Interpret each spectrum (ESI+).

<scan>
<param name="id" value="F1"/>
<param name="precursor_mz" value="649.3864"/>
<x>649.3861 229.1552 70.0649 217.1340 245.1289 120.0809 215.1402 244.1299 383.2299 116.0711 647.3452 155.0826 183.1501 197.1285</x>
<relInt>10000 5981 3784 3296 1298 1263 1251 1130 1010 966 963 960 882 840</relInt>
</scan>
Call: By mass alone: 116.0711 C5H10NO2+, 70.0649 C4H8N+. Often a marker: 70.0649 (proline immonium); isomers are possible. Eluted at 456 s.

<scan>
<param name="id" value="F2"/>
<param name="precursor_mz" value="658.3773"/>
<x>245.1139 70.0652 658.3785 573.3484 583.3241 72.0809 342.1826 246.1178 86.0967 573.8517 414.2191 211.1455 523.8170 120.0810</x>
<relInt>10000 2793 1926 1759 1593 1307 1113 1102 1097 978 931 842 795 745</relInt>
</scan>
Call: By mass alone: 86.0967 C5H12N+, 72.0809 C4H10N+, 70.0652 C4H8N+. Often a marker: 70.0652 (proline immonium); isomers are possible. Eluted at 451 s.

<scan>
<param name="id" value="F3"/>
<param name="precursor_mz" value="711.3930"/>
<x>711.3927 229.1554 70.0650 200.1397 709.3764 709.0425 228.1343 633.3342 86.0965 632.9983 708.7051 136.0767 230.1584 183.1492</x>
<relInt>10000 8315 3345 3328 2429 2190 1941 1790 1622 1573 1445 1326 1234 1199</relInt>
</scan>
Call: By mass alone: 86.0965 C5H12N+, 70.0650 C4H8N+. Often a marker: 86.0965 (leucine or isoleucine immonium), 70.0650 (proline immonium); isomers are possible. Eluted at 459 s.

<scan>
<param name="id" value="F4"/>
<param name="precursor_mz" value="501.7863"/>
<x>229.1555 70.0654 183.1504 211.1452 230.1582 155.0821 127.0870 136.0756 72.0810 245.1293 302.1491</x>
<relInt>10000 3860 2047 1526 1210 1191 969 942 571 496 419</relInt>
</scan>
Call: By mass alone: 127.0870 C6H11N2O+, 72.0810 C4H10N+, 70.0654 C4H8N+. Often a marker: 70.0654 (proline immonium); isomers are possible. Eluted at 450 s.

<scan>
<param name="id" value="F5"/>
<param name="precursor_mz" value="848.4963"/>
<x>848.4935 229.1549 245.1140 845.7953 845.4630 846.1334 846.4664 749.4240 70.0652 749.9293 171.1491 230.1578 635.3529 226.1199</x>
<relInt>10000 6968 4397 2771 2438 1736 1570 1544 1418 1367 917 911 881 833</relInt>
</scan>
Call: By mass alone: 70.0652 C4H8N+. Often a marker: 70.0652 (proline immonium); isomers are possible. Eluted at 462 s.

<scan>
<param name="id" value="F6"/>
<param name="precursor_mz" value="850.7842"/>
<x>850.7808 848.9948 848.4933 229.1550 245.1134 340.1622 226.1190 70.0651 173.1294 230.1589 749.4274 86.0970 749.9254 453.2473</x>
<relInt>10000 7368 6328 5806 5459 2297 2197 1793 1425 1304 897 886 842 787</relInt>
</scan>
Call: By mass alone: 86.0970 C5H12N+, 70.0651 C4H8N+. Often a marker: 70.0651 (proline immonium); isomers are possible. Eluted at 459 s.

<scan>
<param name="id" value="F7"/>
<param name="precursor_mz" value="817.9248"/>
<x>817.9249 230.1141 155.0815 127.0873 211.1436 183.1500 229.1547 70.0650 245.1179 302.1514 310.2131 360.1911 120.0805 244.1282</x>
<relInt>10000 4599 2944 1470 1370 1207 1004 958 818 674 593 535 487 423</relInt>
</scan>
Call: By mass alone: 127.0873 C6H11N2O+, 70.0650 C4H8N+. Often a marker: 70.0650 (proline immonium); isomers are possible. Eluted at 455 s.

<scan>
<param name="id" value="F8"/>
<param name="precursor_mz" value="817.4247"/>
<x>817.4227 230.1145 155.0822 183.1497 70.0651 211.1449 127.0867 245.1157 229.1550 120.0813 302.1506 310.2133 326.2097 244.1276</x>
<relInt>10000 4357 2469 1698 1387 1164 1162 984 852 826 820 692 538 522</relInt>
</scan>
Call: By mass alone: 127.0867 C6H11N2O+, 70.0651 C4H8N+. Often a marker: 70.0651 (proline immonium); isomers are possible. Eluted at 456 s.

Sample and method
MS platform: impact
Medium: LB
Run type: medium control
Extract: solid-phase extraction
Time: 24 h
Treatment: untreated control
Project: Burkholderia trimethoprim LB
Tags: Burkholderia, Trimethoprim
MassIVE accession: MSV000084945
